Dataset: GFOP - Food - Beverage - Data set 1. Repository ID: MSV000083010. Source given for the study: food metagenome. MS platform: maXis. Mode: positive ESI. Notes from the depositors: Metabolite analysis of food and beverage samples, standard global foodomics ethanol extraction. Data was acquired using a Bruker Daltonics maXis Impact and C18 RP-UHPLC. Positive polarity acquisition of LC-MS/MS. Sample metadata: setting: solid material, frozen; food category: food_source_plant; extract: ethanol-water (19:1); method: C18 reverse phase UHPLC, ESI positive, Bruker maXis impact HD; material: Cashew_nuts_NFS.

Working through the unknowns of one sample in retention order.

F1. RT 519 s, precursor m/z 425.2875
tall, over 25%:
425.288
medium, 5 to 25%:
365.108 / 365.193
Best ion formula, uncertain: C22H42NaO6+. This ion alone may not settle the call.

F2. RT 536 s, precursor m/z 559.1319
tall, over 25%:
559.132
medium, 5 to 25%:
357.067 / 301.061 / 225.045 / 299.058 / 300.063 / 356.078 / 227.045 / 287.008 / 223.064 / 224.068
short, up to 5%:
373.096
Reads as siloxane background ion. A better scan would help confirm this.

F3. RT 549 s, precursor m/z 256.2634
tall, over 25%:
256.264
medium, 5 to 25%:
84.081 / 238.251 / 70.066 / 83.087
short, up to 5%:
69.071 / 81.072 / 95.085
The ion is C16H34NO+. A better scan would help confirm this.

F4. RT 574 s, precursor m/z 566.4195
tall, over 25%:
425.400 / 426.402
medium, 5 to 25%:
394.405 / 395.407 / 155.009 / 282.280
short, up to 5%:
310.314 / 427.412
Ion C34H57NNaO4+, likely [M+Na]+ of C34H57NO4; structure open. Class: Prenol lipids. This ion alone may not settle the call.
Peak assignments: 394.405: C26H52NO+; 425.400: C27H53O3+

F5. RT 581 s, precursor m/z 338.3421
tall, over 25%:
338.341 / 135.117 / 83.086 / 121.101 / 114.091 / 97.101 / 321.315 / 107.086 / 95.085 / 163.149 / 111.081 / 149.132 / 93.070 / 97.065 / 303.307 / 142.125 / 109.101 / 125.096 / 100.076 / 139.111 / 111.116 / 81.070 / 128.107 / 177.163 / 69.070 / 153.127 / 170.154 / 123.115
A weak lead: FA 22:1 amide, C22H43NO, [M+H]+.
Peak assignments: 69.070: C5H9+; 81.070: C6H9+; 83.086: C6H11+; 93.070: C7H9+; 95.085: C7H11+; 97.065: C6H9O+; 97.101: C7H13+; 100.076: C5H10NO+; 107.086: C8H11+; 109.101: C8H13+; 111.081: C7H11O+; 111.116: C8H15+; 114.091: C6H12NO+; 121.101: C9H13+; 125.096: C8H13O+; 128.107: C7H14NO+; 135.117: C10H15+; 149.132: C11H17+; 153.127: C10H17O+; 163.149: C12H19+; 170.154: C10H20NO+; 177.163: C13H21+; 321.315: C22H41O+; 338.341: C22H44NO+ (precursor)

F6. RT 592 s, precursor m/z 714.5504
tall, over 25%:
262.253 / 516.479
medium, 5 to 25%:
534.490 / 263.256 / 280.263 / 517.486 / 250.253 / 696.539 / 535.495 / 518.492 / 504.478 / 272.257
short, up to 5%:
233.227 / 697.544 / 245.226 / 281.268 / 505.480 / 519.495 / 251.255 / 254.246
A weak lead: HexCer 34:2;O3, C40H75NO9, [M+H]+.
Peak assignments: 233.227: C17H29+; 250.253: C17H32N+; 262.253: C18H32N+; 272.257: C16H34NO2+; 280.263: C18H34NO+; 504.478: C33H62NO2+; 516.479: C34H62NO2+; 518.492: C34H64NO2+; 534.490: C34H64NO3+; 696.539: C40H74NO8+

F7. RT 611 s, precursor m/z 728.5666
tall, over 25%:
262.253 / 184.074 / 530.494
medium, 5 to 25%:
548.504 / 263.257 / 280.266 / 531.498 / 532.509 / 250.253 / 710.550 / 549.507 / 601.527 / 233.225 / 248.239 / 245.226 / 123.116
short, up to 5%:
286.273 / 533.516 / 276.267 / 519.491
Neutral losses: C6H12O6 to 548.504. Small ions: 123.116 C9H15+.

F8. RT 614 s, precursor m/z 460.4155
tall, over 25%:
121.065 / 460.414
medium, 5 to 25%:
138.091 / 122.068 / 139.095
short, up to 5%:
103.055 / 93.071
Likely N-Docosanoyltyramine, CCCCCCCCCCCCCCCCCCCCCC(=O)NCCc1ccc(O)cc1 or a close isomer (C30H53NO2, [M+H]+). Class: Phenols.
Peak assignments: 121.065: C8H9O+; 138.091: C8H12NO+; 460.414: C30H54NO2+ (precursor)
Structure candidates for C30H53NO2 [M+H]+, most likely first: N-Docosanoyltyramine, CCCCCCCCCCCCCCCCCCCCCC(=O)NCCc1ccc(O)cc1 (0.50); something else (0.50)

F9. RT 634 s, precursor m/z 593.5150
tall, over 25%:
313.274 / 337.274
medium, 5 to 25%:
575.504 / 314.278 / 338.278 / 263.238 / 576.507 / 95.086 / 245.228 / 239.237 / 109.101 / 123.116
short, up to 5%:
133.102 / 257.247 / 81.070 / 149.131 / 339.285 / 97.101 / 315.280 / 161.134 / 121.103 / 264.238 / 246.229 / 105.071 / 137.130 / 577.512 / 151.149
Best ion formula, uncertain: C37H69O5+.
Peak assignments: 95.086: C7H11+; 109.101: C8H13+; 123.116: C9H15+; 133.102: C10H13+; 239.237: C16H31O+; 257.247: C16H33O2+; 313.274: C19H37O3+; 337.274: C21H37O3+; 575.504: C37H67O4+

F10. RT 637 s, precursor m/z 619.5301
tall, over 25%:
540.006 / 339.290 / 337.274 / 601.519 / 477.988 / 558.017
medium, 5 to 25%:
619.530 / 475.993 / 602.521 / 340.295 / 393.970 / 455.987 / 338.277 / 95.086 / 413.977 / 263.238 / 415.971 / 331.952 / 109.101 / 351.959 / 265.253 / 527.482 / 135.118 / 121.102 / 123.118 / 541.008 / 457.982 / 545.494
Best ion formula, uncertain: C39H71O5+.

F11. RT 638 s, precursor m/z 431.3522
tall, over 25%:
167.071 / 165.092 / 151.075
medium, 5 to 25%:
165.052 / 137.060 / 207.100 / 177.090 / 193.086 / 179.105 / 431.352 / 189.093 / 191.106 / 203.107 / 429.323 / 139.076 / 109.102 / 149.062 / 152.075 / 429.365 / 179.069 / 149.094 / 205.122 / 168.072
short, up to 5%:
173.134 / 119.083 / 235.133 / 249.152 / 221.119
Small ions: 165.092 C10H13O2+, 137.060 C8H9O2+.

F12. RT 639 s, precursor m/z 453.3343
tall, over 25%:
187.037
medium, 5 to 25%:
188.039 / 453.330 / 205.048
Best ion formula, uncertain: C28H46NaO3+.
Peak assignments: 187.037: C9H8NaO3+; 453.330: C28H46NaO3+ (precursor)
Structure candidates for C28H46O3 [M+Na]+, most likely first: Cc1c(O)cc2c(c1C=O)OC(C)(CCCC(C)CCCC(C)CCCC(C)C)CC2 (0.11); Cc1cc(O)c(C=O)c2c1OC(C)(CCCC(C)CCCC(C)CCCC(C)C)CC2 (0.10); CC(=O)c1c(O)ccc2c1OC(C)(CCCC(C)CCCC(C)CCCC(C)C)CC2 (0.06); CC(=O)c1cc2c(cc1O)OC(C)(CCCC(C)CCCC(C)CCCC(C)C)CC2 (0.04); something else (0.69)

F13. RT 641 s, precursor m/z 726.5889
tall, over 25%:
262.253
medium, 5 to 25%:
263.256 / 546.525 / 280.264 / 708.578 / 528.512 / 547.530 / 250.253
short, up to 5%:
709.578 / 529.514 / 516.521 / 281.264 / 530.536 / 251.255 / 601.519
A weak lead: HexCer 36:2;O2, C42H79NO8, [M+H]+.
Peak assignments: 250.253: C17H32N+; 262.253: C18H32N+; 280.264: C18H34NO+; 528.512: C36H66NO+; 546.525: C36H68NO2+; 708.578: C42H78NO7+

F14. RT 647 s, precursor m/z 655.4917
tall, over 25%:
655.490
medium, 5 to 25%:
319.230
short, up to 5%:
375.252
Best ion formula, uncertain: C39H68NaO6+. A better scan would help confirm this.

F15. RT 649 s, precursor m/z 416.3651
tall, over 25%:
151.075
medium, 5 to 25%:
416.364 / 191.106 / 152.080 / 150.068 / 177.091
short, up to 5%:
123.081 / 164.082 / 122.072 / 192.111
Tentative formulas, best first: C24H51NO2P+ 0.09.

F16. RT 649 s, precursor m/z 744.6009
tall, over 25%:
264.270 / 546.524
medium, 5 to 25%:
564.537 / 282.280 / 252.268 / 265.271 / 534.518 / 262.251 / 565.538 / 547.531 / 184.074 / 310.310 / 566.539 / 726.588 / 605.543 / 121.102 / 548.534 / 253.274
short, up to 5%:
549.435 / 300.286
The ion is C42H82NO9+.

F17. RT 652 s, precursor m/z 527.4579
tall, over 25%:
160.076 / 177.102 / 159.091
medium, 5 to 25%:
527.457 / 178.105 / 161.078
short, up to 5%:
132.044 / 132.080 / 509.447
Likely N-lignoceroyl-5-hydroxytryptamide, CCCCCCCCCCCCCCCCCCCCCCCC(=O)NCCc1c[nH]c2ccc(O)cc12 or a close isomer (C34H58N2O2, [M+H]+). Class: Indoles and derivatives.
Peak assignments: 132.044: C8H6NO+; 132.080: C9H10N+; 159.091: C10H11N2+; 160.076: C10H10NO+; 177.102: C10H13N2O+; 527.457: C34H59N2O2+ (precursor)
Structure candidates for C34H58N2O2 [M+H]+, most likely first: N-lignoceroyl-5-hydroxytryptamide, CCCCCCCCCCCCCCCCCCCCCCCC(=O)NCCc1c[nH]c2ccc(O)cc12 (0.79); something else (0.21)

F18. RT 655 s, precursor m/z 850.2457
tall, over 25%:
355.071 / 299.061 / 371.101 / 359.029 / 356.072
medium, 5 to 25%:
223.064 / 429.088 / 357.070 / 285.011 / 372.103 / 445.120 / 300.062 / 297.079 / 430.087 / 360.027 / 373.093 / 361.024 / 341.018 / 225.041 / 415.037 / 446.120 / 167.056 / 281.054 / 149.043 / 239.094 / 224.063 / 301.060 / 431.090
Reads as siloxane background ion.

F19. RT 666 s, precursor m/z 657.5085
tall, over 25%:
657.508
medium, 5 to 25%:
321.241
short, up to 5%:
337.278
Best ion formula, uncertain: C39H70NaO6+.
